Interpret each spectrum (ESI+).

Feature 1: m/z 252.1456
252.145	14	C11H18N5O2+ precursor
234.134	17
216.123	8
180.088	4
162.076	5	C7H8N5+ (C4H10O2 lost)
144.065	6
136.062	100	C5H6N5+ (C6H12O2 lost)
117.055	10
102.091	11	C5H12NO+ (C6H6N4O lost)
102.055	3
99.044	5	C5H7O2+ (C6H11N5 lost)
97.029	3
C11H18N5O2+; most likely C11H17N5O2 as [M+H]+. No structure assigned. Estimated probability 0.72. It comes off at 23 s.

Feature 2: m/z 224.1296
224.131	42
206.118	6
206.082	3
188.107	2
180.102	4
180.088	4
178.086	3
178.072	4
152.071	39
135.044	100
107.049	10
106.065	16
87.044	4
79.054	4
Fragments with one fitting formula: 152.071 C8H10NO2+, 107.049 C7H7O+, 106.065 C7H8N+. No formula scored well. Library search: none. It comes off at 29 s.

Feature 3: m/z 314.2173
283.175	59	C12H27O7+ (CH5N lost)
177.112	17
133.086	49	C6H13O3+ (C7H19NO4 lost)
131.070	5	C6H11O3+ (C7H21NO4 lost)
103.039	14	C4H7O3+
102.889	5
92.903	5
89.060	100	C4H9O2+
87.044	7	C4H7O2+
C13H32NO7+; most likely C13H28O7 as [M+NH4]+. No structure assigned. Estimated probability 0.85. It comes off at 101 s.
Structure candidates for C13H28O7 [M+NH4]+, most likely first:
46% hexaethylene glycol monomethyl ether, COCCOCCOCCOCCOCCOCCO
54% not listed

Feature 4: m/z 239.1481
239.149	3	C10H23O6+ precursor
221.115	2
195.123	2
177.112	3
133.086	26	C6H13O3+ (piece *CCOCCOCCO)
89.060	100	C4H9O2+ (piece *CCOCCO)
Likely pentaethylene glycol, OCCOCCOCCOCCOCCO (C10H22O6, [M+H]+). Estimated probability 0.90. It comes off at 106 s.
Structure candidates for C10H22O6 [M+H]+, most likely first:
90% pentaethylene glycol, OCCOCCOCCOCCOCCO
10% not listed

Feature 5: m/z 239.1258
239.125	100	C11H20NaO4+ precursor
221.116	9	C11H18NaO3+ (H2O lost)
221.080	3
196.245	2
193.084	8	C9H14NaO3+ (C2H6O lost)
177.795	3
175.111	2
175.075	3
151.075	3	C9H11O2+ (C2H9NaO2 lost)
140.901	3
135.080	3	C9H11O+ (C2H9NaO3 lost)
133.086	4	C6H13O3+ (C5H7NaO lost)
123.081	3	C8H11O+ (C3H9NaO3 lost)
123.043	2	C7H7O2+ (C4H13NaO2 lost)
109.065	4	C7H9O+ (C4H11NaO3 lost)
105.070	2	C8H9+ (C3H11NaO4 lost)
99.044	3	C5H7O2+ (C6H13NaO2 lost)
90.075	2
89.060	13	C4H9O2+ (C7H11NaO2 lost)
Best ion formula, uncertain: C11H20NaO4+. Estimated probability 0.57. It comes off at 118 s.

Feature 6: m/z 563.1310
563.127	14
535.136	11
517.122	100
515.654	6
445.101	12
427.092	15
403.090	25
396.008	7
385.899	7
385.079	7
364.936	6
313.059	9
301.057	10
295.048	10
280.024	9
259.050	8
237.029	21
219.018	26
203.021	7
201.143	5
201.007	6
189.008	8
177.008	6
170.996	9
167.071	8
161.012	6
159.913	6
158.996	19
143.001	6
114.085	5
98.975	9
Precursor loses CO to 535.136. Fragments with one fitting formula: 167.071 C9H11O3+. No formula scored well. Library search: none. It comes off at 132 s.

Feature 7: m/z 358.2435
341.181	18
327.201	16	C14H31O8+ (CH5N lost)
323.171	2
239.150	2
235.117	4
221.138	2
219.123	2
207.123	5
191.091	4
177.112	13	C8H17O4+ (C7H19NO4 lost)
175.097	9	C8H15O4+ (C7H21NO4 lost)
147.065	8	C6H11O4+
133.086	62	C6H13O3+
131.070	15	C6H11O3+
121.086	3
119.070	2
107.070	3
103.075	4	C5H11O2+
103.039	100	C4H7O3+
89.060	94	C4H9O2+
87.044	38	C4H7O2+
Best ion formula, uncertain: C15H36NO8+. Estimated probability 0.61. It comes off at 134 s.

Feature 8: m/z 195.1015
195.102	100	C11H15O3+ precursor
177.127	11
177.091	44	C11H13O2+ (H2O lost)
167.107	7	C10H15O2+ (CO lost)
167.070	22	C9H11O3+ (C2H4 lost)
163.075	21	C10H11O2+ (CH4O lost)
159.117	8
159.080	28	C11H11O+ (2 H2O lost)
153.090	15	C9H13O2+ (C2H2O lost)
151.075	6	C9H11O2+ (C2H4O lost)
149.096	47	C10H13O+ (CH2O2 lost)
137.096	20	C9H13O+ (C2H2O2 lost)
137.060	7	C8H9O2+ (C3H6O lost)
135.080	70	C9H11O+ (C2H4O2 lost)
135.044	9	C8H7O2+ (C3H8O lost)
131.085	34	C10H11+ (CH2O2 + H2O lost)
125.096	7	C8H13O+ (C3H2O2 lost)
125.060	28	C7H9O2+ (C4H6O lost)
121.101	15	C9H13+ (C2H2O3 lost)
121.065	18	C8H9O+ (C3H6O2 lost)
119.085	7	C9H11+ (C2H4O3 lost)
117.070	9	C9H9+ (C2H6O3 lost)
111.044	8	C6H7O2+ (C5H8O lost)
109.065	16	C7H9O+ (C4H6O2 lost)
107.086	29	C8H11+ (C3H4O3 lost)
107.049	48	C7H7O+ (C4H8O2 lost)
105.070	16	C8H9+ (C3H6O3 lost)
99.044	20	C5H7O2+ (C6H8O lost)
97.065	14	C6H9O+ (C5H6O2 lost)
95.085	8	C7H11+ (C4H4O3 lost)
95.049	13	C6H7O+ (C5H8O2 lost)
93.070	22	C7H9+ (C4H6O3 lost)
91.054	12	C7H7+ (C4H8O3 lost)
89.060	7
81.070	7	C6H9+ (C5H6O3 lost)
79.054	12	C6H7+ (C5H8O3 lost)
Ion formula C11H15O3+; adduct and structure open. A better scan would help confirm this. Estimated probability 0.97. It comes off at 140 s.

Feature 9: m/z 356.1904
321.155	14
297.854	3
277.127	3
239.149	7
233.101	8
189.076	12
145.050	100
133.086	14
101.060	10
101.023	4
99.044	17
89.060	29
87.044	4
Fragments with one fitting formula: 145.050 C6H9O4+, 133.086 C6H13O3+, 101.060 C5H9O2+, 99.044 C5H7O2+, 89.060 C4H9O2+. Commonly read as 89.060 (polyethylene glycol unit), though other structures fit. No formula scored well. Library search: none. It comes off at 145 s.

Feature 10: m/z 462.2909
339.203	2
327.200	7	C14H31O8+ (C5H13NO3 lost)
313.186	5	C13H29O8+ (C6H15NO3 lost)
295.175	4
288.085	3
287.080	3
283.175	8	C12H27O7+ (C7H17NO4 lost)
239.148	8	C10H23O6+
219.122	3
207.122	6	C9H19O5+
195.123	7	C8H19O5+
177.112	18	C8H17O4+
175.097	17	C8H15O4+
163.096	9	C7H15O4+
147.102	3
133.086	66	C6H13O3+
131.070	33	C6H11O3+
121.086	9	C5H13O3+
113.060	3
107.070	4	C4H11O3+
103.075	14	C5H11O2+
89.060	89	C4H9O2+
87.044	100	C4H7O2+
[M+NH4]+ of C19H40O11; a weak lead is OCCOCCOCCOCCOCCOCCOCCOCCOCCOCO or something close to it. Estimated probability 0.51. It comes off at 158 s.

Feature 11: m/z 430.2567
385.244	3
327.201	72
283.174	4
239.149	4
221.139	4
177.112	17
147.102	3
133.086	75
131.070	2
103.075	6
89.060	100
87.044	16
Fragments with one fitting formula: 133.086 C6H13O3+, 103.075 C5H11O2+, 89.060 C4H9O2+, 87.044 C4H7O2+. Commonly read as 133.086 (polyethylene glycol unit), 89.060 (polyethylene glycol unit), though other structures fit. Candidate ion formulas, none certain: C18H41NO8P+, score 0.25; C23H37NNaO5+, score 0.08. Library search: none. It comes off at 165 s.

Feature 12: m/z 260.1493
243.159	11
243.122	38	C12H19O5+ (NH3 lost)
225.148	91
225.112	19	C12H17O4+ (H2O + NH3 lost)
207.137	36
207.102	87	C12H15O3+ (2 H2O + NH3 lost)
189.112	100	C9H17O4+ (C3H5NO lost)
183.102	64	C10H15O3+ (C2H7NO2 lost)
179.106	26	C11H15O2+ (CH7NO3 lost)
171.101	19	C9H15O3+ (C3H7NO2 lost)
170.118	13	C9H16NO2+ (C3H6O3 lost)
165.091	18	C10H13O2+ (C2H9NO3 lost)
161.096	16	C11H13O+ (CH9NO4 lost)
153.091	6	C9H13O2+ (C3H9NO3 lost)
147.080	7	C10H11O+ (C2H11NO4 lost)
141.091	6	C8H13O2+ (C4H9NO3 lost)
135.080	13	C9H11O+ (C3H11NO4 lost)
129.055	12	C6H9O3+ (C6H13NO2 lost)
125.096	90	C8H13O+ (C4H9NO4 lost)
123.080	16	C8H11O+ (C4H11NO4 lost)
119.085	9	C9H11+ (C3H11NO5 lost)
107.085	17	C8H11+ (C4H11NO5 lost)
101.059	11	C5H9O2+ (C7H13NO3 lost)
99.044	11	C5H7O2+ (C7H15NO3 lost)
97.101	55	C7H13+ (C5H9NO5 lost)
95.085	9	C7H11+ (C5H11NO5 lost)
95.049	12	C6H7O+ (C6H15NO4 lost)
93.070	11	C7H9+ (C5H13NO5 lost)
90.091	11
83.086	20	C6H11+ (C6H11NO5 lost)
81.070	12	C6H9+ (C6H13NO5 lost)
79.054	9	C6H7+ (C6H15NO5 lost)
C12H22NO5+; most likely C12H18O5 as [M+NH4]+. No structure assigned. Estimated probability 0.84. It comes off at 168 s.

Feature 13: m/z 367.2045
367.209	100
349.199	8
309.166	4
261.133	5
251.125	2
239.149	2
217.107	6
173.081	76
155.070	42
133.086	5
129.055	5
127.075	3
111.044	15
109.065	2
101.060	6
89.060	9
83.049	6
Fragments with one fitting formula: 155.070 C8H11O3+, 133.086 C6H13O3+, 129.055 C6H9O3+, 111.044 C6H7O2+, 101.060 C5H9O2+, 89.060 C4H9O2+, 83.049 C5H7O+. No formula scored well. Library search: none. It comes off at 170 s.

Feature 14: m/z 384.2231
366.197	2
349.186	18	C16H29O8+ (H2O + NH3 lost)
305.160	3
261.133	8
239.149	9	C10H23O6+ (C6H11NO3 lost)
217.107	11
181.049	3
173.081	100	C8H13O4+
155.070	41	C8H11O3+
133.086	7	C6H13O3+
129.054	5	C6H9O3+
127.075	2
111.044	12	C6H7O2+
101.060	3
89.060	11	C4H9O2+
87.044	3
83.049	4	C5H7O+
Tentatively O=C(O)CCCCC(=O)OCCOCCOCCOCCOCCO (C16H30O9, [M+NH4]+). Estimated probability 0.52. It comes off at 171 s.
Structure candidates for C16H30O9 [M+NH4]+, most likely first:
52% O=C(O)CCCCC(=O)OCCOCCOCCOCCOCCO
48% not listed

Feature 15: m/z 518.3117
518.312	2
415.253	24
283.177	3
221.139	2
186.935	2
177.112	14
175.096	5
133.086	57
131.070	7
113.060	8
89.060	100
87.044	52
Candidate ion formulas, none certain: C29H44NO7+, score 0.80. Under C29H44NO7+: fragments: 175.096 C8H15O4+, 131.070 C6H11O3+, 113.060 C6H9O2+, 87.044 C4H7O2+. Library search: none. It comes off at 177 s.

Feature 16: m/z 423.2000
423.194	23
405.187	2
233.117	2
219.101	2
201.091	2
193.086	15	C11H13O3+
187.075	4
181.086	5	C10H13O3+
167.070	100	C9H11O3+
163.075	12	C10H11O2+
161.060	8	C10H9O2+
151.076	3
145.065	4
137.060	3
133.065	6	C9H9O+
131.049	5	C9H7O+
123.044	3
121.065	2
107.049	6	C7H7O+
105.070	3
103.055	3
Tentatively 5,5'-Dimethoxysecoisolariciresinol, COc1cc(CC(CO)C(CO)Cc2cc(OC)c(O)c(OC)c2)cc(OC)c1O (C22H30O8, [M+H]+). Estimated probability 0.56. It comes off at 180 s.
Structure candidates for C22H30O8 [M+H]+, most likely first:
56% 5,5'-Dimethoxysecoisolariciresinol, COc1cc(CC(CO)C(CO)Cc2cc(OC)c(O)c(OC)c2)cc(OC)c1O
4% COc1cc(CC(O)C(O)CC(O)CCc2cc(OC)c(O)c(OC)c2)ccc1O
40% not listed

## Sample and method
Species named by the depositors: Homo sapiens
MS platform: Q Exactive
Study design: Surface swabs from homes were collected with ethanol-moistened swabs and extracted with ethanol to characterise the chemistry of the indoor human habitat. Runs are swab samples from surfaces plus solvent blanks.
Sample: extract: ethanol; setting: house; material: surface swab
Data set: Homechem LCMS data
Repository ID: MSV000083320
